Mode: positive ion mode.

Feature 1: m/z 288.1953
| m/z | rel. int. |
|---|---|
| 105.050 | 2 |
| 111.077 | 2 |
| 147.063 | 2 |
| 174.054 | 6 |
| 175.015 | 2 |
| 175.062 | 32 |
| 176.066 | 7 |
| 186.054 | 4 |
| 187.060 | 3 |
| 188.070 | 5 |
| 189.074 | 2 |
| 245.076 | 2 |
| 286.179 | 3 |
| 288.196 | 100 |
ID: Composition C18H26NO2+; not identified further. Class: Quinolines and derivatives. This scan alone may not settle the call. Retention time: 621 s.
Peak formulas, by exact mass: 174.054 C10H8NO2+ (loss of C8H18); 175.062 C10H9NO2+•; 188.070 C11H10NO2+ (loss of C7H16); 288.196 precursor

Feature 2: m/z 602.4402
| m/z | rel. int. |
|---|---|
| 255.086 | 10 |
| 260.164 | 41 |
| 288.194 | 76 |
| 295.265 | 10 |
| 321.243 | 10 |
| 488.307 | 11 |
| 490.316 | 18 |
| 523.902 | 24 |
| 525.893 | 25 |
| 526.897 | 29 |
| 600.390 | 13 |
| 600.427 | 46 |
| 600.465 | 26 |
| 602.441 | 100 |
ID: Best ion formula, uncertain: C36H60NO6+. Retention time: 622 s.

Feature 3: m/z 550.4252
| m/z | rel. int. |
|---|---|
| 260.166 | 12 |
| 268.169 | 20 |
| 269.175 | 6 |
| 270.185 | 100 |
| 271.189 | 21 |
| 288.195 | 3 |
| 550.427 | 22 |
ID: Best ion formula, uncertain: C36H56NO3+. Retention time: 622 s.
Peak formulas, by exact mass: 268.169 C18H22NO+; 270.185 C18H24NO+; 550.427 precursor
Ranked candidates for C36H55NO3 [M+H]+: CCCCCC=CCC=CCCCCCCCC(=O)OCCCCCCCCCc1cc(=O)c2ccccc2[nH]1 (in silico) 11%; something else 89%

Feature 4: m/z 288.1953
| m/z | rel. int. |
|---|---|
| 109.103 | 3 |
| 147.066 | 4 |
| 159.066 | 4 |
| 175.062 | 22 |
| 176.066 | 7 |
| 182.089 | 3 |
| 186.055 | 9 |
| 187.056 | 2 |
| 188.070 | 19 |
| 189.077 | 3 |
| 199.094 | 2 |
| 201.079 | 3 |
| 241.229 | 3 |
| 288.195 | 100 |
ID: Composition C18H26NO2+; not identified further. Class: Quinolines and derivatives. This scan alone may not settle the call. Retention time: 623 s.
Peak formulas, by exact mass: 159.066 C10H9NO+•; 175.062 C10H9NO2+•; 188.070 C11H10NO2+ (loss of C7H16); 189.077 C11H11NO2+•; 288.195 precursor

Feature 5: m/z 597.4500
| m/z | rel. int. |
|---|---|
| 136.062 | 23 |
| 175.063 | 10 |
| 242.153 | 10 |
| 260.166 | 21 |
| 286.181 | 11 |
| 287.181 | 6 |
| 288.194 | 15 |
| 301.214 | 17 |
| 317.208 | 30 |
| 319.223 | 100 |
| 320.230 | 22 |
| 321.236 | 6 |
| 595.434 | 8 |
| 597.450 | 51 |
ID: Formula: undetermined. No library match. Retention time: 628 s.

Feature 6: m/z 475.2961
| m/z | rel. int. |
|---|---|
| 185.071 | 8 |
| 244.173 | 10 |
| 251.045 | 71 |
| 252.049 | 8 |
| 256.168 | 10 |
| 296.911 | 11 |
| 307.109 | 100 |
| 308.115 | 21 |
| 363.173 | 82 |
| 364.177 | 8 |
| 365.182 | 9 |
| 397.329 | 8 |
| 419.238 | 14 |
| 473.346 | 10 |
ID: Best ion formula, uncertain: C28H44O4P+. This scan alone may not settle the call. Retention time: 630 s.
Peak formulas, by exact mass: 251.045 C12H12O4P+; 307.109 C16H20O4P+ (loss of C12H24)
Ranked candidates for C28H43O4P [M+H]+: CC(C)(C)CC(C)(C)c1ccc(OP(=O)(O)Oc2ccc(C(C)(C)CC(C)(C)C)cc2)cc1 28%; bis(4-tert-butylphenyl) 2-ethylhexyl phosphate, CCCCC(CC)COP(=O)(Oc1ccc(C(C)(C)C)cc1)Oc1ccc(C(C)(C)C)cc1 5%; 2-hexyldecyl diphenyl phosphate, CCCCCCCCC(CCCCCC)COP(=O)(Oc1ccccc1)Oc1ccccc1 3%; bis(2,4-ditert-butylphenyl) hydrogen phosphate, CC(C)(C)c1ccc(OP(=O)(O)Oc2ccc(C(C)(C)C)cc2C(C)(C)C)c(C(C)(C)C)c1 3%; something else 61%

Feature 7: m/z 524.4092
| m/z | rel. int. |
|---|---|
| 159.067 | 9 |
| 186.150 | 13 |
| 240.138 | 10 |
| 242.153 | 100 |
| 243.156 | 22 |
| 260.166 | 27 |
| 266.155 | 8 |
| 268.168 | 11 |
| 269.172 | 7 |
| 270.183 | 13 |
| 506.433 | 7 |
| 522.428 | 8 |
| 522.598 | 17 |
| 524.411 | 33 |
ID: Best ion formula, uncertain: C34H54NO3+. This scan alone may not settle the call. Retention time: 630 s.
Peak formulas, by exact mass: 186.150 C10H20NO2+; 240.138 C16H18NO+; 242.153 C16H20NO+; 266.155 C18H20NO+; 268.168 C18H22NO+; 270.183 C18H24NO+; 524.411 precursor
Ranked candidates for C34H53NO3 [M+H]+: CCCCCCCCC=CCCCCCCCC(=O)OCCCCCCCc1cc(=O)c2ccccc2[nH]1 (in silico) 13%; something else 87%

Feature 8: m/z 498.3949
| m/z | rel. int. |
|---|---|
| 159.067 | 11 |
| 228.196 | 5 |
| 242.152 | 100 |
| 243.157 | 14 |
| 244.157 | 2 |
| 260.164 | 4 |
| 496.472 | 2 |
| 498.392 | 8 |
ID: Best ion formula, uncertain: C32H52NO3+. Retention time: 632 s.
Peak formulas, by exact mass: 159.067 C10H9NO+•; 228.196 C13H26NO2+; 242.152 C16H20NO+; 260.164 C16H22NO2+; 498.392 precursor

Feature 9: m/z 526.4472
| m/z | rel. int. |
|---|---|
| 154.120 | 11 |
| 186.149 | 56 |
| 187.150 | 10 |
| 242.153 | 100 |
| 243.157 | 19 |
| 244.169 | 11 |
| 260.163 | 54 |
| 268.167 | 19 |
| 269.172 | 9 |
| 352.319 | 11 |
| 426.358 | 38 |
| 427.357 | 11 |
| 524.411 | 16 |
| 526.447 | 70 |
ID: Ranked ion formulas (unconfirmed): C31H60NO5+ (score 0.50, explains 70%). If C31H60NO5+: assigned ions: 427.357 C29H47O2+, 426.358 C25H48NO4+, 352.319 C22H42NO2+, 260.163 C16H22NO2+, 244.169 C16H22NO+, 242.153 C16H20NO+, 186.149 C10H20NO2+. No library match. Retention time: 632 s.

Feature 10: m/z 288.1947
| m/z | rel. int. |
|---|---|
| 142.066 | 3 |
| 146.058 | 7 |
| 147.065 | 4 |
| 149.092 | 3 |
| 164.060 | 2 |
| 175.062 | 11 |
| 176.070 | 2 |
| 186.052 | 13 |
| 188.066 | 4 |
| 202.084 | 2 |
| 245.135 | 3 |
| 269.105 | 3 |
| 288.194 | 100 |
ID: Composition C18H26NO2+; not identified further. Retention time: 633 s.

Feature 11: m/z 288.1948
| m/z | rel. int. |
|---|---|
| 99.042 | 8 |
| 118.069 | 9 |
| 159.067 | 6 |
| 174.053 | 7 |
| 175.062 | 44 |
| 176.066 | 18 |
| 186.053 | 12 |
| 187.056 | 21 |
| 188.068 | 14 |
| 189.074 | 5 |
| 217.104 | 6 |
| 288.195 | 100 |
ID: Composition C18H26NO2+; not identified further. This scan alone may not settle the call. Retention time: 634 s.

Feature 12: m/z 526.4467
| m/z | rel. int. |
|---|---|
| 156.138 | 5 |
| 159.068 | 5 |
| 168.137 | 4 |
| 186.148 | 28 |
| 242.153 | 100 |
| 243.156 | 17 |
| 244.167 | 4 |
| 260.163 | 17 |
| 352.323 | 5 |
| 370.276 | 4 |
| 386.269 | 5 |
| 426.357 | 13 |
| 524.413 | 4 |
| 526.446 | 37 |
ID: Ranked ion formulas (unconfirmed): C31H60NO5+ (score 0.46, explains 68%). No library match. Retention time: 635 s.

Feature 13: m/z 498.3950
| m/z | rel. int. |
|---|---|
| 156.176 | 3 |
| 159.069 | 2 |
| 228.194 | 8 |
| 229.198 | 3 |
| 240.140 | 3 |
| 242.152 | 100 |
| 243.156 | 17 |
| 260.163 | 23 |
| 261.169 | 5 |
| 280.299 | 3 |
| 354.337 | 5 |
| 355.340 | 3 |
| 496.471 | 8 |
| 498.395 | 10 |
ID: Best ion formula, uncertain: C32H52NO3+. Retention time: 636 s.
Peak formulas, by exact mass: 228.194 C13H26NO2+; 242.152 C16H20NO+; 260.163 C16H22NO2+; 354.337 C22H44NO2+ (loss of C10H8O); 498.395 precursor
Ranked candidates for C32H51NO3 [M+H]+: CCCCCCCCCCCCCCCC(=O)OCCCCCCCc1cc(=O)c2ccccc2[nH]1 (in silico) 13%; something else 87%

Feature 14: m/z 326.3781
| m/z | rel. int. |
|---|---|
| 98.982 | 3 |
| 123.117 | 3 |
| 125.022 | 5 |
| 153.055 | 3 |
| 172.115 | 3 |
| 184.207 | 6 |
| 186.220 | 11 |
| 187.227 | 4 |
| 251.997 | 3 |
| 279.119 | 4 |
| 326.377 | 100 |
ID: [M]+ of C22H48N; a weak lead is Didecyl-dimethylammonium, CCCCCCCCCC[N+](C)(C)CCCCCCCCCC or something close to it. Retention time: 636 s.

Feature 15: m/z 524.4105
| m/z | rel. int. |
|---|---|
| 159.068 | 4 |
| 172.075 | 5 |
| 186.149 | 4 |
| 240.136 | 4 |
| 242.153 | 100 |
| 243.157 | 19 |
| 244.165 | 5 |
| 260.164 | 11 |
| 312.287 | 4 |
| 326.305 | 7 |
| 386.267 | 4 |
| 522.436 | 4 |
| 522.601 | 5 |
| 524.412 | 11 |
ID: Likely formula C34H53NO3 ([M+H]+, ion C34H54NO3+). This scan alone may not settle the call. Retention time: 638 s.
Peak formulas, by exact mass: 172.075 C11H10NO+; 186.149 C10H20NO2+; 242.153 C16H20NO+; 260.164 C16H22NO2+; 326.305 C20H40NO2+ (loss of C14H14O); 524.412 precursor
Ranked candidates for C34H53NO3 [M+H]+: CCCCCCCCC=CCCCCCCCC(=O)OCCCCCCCc1cc(=O)c2ccccc2[nH]1 (in silico) 15%; something else 85%

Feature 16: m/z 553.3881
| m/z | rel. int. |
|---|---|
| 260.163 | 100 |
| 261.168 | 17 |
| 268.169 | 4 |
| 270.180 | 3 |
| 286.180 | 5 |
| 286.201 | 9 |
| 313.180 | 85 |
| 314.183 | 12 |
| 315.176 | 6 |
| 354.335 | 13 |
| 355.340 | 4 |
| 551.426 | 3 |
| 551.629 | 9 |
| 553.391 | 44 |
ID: Best ion formula, uncertain: C30H58NaO5S+. This scan alone may not settle the call. Retention time: 641 s.
Ranked candidates for C30H58O5S [M+Na]+: Didodecyl 3,3'-sulphinylbispropionate, CCCCCCCCCCCCOC(=O)CC[S+]([O-])CCC(=O)OCCCCCCCCCCCC 24%; something else 76%

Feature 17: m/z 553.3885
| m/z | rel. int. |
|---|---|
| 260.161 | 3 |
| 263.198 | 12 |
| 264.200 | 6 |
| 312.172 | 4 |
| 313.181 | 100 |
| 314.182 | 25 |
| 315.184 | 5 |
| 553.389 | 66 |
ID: Best ion formula, uncertain: C30H58NaO5S+. Retention time: 644 s.
Ranked candidates for C30H58O5S [M+Na]+: Didodecyl 3,3'-sulphinylbispropionate, CCCCCCCCCCCCOC(=O)CC[S+]([O-])CCC(=O)OCCCCCCCCCCCC 37%; something else 63%

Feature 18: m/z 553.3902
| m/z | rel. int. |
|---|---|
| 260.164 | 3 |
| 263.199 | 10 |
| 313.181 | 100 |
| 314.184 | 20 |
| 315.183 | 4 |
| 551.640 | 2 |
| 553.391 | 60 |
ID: Likely formula C30H58O5S ([M+Na]+, ion C30H58NaO5S+). Retention time: 645 s.
Peak formulas, by exact mass: 263.199 C17H27O2+; 553.391 precursor
Ranked candidates for C30H58O5S [M+Na]+: Didodecyl 3,3'-sulphinylbispropionate, CCCCCCCCCCCCOC(=O)CC[S+]([O-])CCC(=O)OCCCCCCCCCCCC 37%; something else 63%

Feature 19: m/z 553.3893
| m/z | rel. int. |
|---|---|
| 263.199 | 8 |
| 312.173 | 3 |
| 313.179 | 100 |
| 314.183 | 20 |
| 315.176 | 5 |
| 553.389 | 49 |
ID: Likely formula C30H58O5S ([M+Na]+, ion C30H58NaO5S+). Retention time: 647 s.
Peak formulas, by exact mass: 313.179 C15H30NaO3S+; 553.389 precursor
Ranked candidates for C30H58O5S [M+Na]+: Didodecyl 3,3'-sulphinylbispropionate, CCCCCCCCCCCCOC(=O)CC[S+]([O-])CCC(=O)OCCCCCCCCCCCC 37%; something else 63%

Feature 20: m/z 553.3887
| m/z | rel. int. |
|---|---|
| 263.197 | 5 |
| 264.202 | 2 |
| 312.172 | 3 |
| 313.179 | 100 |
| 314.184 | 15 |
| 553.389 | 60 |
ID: Likely formula C30H58O5S ([M+Na]+, ion C30H58NaO5S+). Retention time: 647 s.
Peak formulas, by exact mass: 263.197 C15H28NaO2+; 313.179 C15H30NaO3S+; 553.389 precursor
Ranked candidates for C30H58O5S [M+Na]+: Didodecyl 3,3'-sulphinylbispropionate, CCCCCCCCCCCCOC(=O)CC[S+]([O-])CCC(=O)OCCCCCCCCCCCC 37%; something else 63%

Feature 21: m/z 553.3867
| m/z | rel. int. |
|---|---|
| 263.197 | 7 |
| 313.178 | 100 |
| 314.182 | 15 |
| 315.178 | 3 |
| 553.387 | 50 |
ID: Likely formula C30H58O5S ([M+Na]+, ion C30H58NaO5S+). Retention time: 648 s.
Peak formulas, by exact mass: 263.197 C15H28NaO2+; 313.178 C15H30NaO3S+; 553.387 precursor
Ranked candidates for C30H58O5S [M+Na]+: Didodecyl 3,3'-sulphinylbispropionate, CCCCCCCCCCCCOC(=O)CC[S+]([O-])CCC(=O)OCCCCCCCCCCCC 37%; something else 63%

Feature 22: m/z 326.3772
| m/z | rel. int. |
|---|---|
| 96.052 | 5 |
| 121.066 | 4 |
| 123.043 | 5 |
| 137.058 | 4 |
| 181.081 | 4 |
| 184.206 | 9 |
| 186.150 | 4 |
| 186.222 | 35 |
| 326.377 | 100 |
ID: [M]+ of C22H48N; a weak lead is Didecyl-dimethylammonium, CCCCCCCCCC[N+](C)(C)CCCCCCCCCC or something close to it. Class: Organonitrogen compounds. Retention time: 649 s.
Peak formulas, by exact mass: 184.206 C12H26N+ (loss of C10H22); 186.222 C12H28N+ (loss of C10H20); 326.377 precursor
Ranked candidates for C22H48N [M]+: Didecyl-dimethylammonium, CCCCCCCCCC[N+](C)(C)CCCCCCCCCC 62%; decyl-dimethyl-(8-methylnonyl)azanium, CCCCCCCCCC[N+](C)(C)CCCCCCCC(C)C 4%; something else 34%

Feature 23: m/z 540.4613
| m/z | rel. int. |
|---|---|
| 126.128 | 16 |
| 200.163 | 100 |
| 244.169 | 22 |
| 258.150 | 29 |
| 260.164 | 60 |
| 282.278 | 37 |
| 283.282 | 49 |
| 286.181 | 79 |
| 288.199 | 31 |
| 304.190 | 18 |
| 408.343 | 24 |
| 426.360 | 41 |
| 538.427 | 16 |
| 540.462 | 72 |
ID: By mass alone: 126.128 C8H16N+. Formula: undetermined. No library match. Retention time: 650 s.

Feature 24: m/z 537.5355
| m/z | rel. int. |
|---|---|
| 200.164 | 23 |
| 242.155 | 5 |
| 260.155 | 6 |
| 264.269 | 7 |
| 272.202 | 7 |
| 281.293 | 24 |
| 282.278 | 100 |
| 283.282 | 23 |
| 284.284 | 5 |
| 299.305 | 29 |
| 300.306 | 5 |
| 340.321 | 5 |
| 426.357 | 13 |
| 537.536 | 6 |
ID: Likely formula C34H68N2O2 ([M+H]+, ion C34H69N2O2+). This scan alone may not settle the call. Retention time: 651 s.
Peak formulas, by exact mass: 200.164 C11H22NO2+; 264.269 C18H34N+; 281.293 C18H37N2+; 282.278 C18H36NO+; 299.305 C18H39N2O+; 340.321 C21H42NO2+ (loss of C13H27N); 537.536 precursor
Ranked candidates for C34H68N2O2 [M+H]+: N-[2-(hexadecanoylamino)ethyl]hexadecanamide, CCCCCCCCCCCCCCCC(=O)NCCNC(=O)CCCCCCCCCCCCCCC 41%; something else 59%

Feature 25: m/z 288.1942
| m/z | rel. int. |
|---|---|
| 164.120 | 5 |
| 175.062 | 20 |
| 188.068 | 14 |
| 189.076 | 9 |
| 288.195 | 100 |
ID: Best ion formula, uncertain: C18H26NO2+. Class: Quinolines and derivatives. Retention time: 652 s.
Peak formulas, by exact mass: 164.120 C11H16O+•; 175.062 C10H9NO2+•; 288.195 precursor

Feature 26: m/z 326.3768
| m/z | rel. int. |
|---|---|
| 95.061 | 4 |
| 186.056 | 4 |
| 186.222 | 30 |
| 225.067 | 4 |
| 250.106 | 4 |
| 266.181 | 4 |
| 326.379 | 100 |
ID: [M]+ of C22H48N; a weak lead is Didecyl-dimethylammonium, CCCCCCCCCC[N+](C)(C)CCCCCCCCCC or something close to it. Class: Organonitrogen compounds. Retention time: 653 s.
Peak formulas, by exact mass: 186.222 C12H28N+ (loss of C10H20); 326.379 precursor
Ranked candidates for C22H48N [M]+: Didecyl-dimethylammonium, CCCCCCCCCC[N+](C)(C)CCCCCCCCCC 64%; something else 36%

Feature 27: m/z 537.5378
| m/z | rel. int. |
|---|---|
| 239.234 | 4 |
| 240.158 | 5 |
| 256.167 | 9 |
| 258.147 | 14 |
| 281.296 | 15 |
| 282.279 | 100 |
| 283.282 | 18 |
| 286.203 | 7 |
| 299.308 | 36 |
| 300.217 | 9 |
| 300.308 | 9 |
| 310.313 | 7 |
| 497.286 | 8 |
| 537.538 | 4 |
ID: Likely formula C34H68N2O2 ([M+H]+, ion C34H69N2O2+). This scan alone may not settle the call. Retention time: 654 s.
Peak formulas, by exact mass: 239.234 C16H31O+; 281.296 C18H37N2+; 282.279 C18H36NO+; 537.538 precursor
Ranked candidates for C34H68N2O2 [M+H]+: N-[2-(hexadecanoylamino)ethyl]hexadecanamide, CCCCCCCCCCCCCCCC(=O)NCCNC(=O)CCCCCCCCCCCCCCC 41%; something else 59%

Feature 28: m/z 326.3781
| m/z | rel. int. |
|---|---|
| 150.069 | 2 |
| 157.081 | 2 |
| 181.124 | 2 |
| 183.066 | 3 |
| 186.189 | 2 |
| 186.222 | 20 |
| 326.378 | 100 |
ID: [M]+ of C22H48N; a weak lead is Didecyl-dimethylammonium, CCCCCCCCCC[N+](C)(C)CCCCCCCCCC or something close to it. Class: Organonitrogen compounds. Retention time: 654 s.
Peak formulas, by exact mass: 186.222 C12H28N+ (loss of C10H20); 326.378 precursor
Ranked candidates for C22H48N [M]+: Didecyl-dimethylammonium, CCCCCCCCCC[N+](C)(C)CCCCCCCCCC 64%; something else 36%

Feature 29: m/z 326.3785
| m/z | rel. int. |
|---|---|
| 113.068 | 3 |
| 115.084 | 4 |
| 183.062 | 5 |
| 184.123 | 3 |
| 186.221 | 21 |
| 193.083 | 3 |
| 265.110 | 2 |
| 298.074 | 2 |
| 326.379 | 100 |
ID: [M]+ of C22H48N; a weak lead is Didecyl-dimethylammonium, CCCCCCCCCC[N+](C)(C)CCCCCCCCCC or something close to it. Retention time: 656 s.

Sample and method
Sample origin: Pseudomonas aeruginosa
Instrument: impact
Run details: strain: PAO1; medium: Soothill artificial sputum medium; time: 72 h; porcine gastric mucin % w/v: 0.5; setting: static 24-well plate, 37 C
Study: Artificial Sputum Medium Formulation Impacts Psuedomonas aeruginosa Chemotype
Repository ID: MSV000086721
